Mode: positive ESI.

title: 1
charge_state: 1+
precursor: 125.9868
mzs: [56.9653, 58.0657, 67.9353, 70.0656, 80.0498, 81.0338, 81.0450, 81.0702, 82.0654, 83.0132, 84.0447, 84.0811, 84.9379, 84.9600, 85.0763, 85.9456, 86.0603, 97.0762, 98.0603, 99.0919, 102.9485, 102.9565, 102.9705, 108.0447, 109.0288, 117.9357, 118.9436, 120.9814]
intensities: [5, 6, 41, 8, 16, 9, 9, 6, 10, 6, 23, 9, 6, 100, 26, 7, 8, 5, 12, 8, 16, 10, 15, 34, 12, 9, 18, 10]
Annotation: No confident match or formula. Eluted at 8.0 min.

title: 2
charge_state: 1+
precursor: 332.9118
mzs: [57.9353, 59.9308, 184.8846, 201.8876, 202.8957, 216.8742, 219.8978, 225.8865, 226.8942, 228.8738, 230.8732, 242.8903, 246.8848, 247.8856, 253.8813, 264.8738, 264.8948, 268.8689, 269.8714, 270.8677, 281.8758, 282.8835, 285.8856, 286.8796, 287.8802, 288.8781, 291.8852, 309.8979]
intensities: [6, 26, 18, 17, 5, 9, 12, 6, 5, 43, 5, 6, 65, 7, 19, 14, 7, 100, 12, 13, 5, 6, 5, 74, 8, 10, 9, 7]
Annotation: Likely inorganic or metal-containing ion. (p = 0.80). Eluted at 8.0 min.

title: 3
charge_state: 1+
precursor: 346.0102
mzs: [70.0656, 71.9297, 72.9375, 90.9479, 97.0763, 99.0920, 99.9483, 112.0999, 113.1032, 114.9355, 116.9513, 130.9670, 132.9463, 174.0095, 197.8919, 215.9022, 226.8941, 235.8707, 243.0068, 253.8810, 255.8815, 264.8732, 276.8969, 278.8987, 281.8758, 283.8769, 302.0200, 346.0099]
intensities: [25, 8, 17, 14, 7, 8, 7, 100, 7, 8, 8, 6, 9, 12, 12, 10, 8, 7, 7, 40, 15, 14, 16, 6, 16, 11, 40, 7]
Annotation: Likely inorganic or metal-containing ion. (p = 0.80). Eluted at 8.1 min.

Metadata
Source: Mus musculus
MS platform: Q Exactive
Preparation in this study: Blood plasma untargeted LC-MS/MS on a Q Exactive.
Time: 10 weeks
Material: blood plasma
Title: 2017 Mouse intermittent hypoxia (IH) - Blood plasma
Tags: intermittent hypoxia, Blood plasma
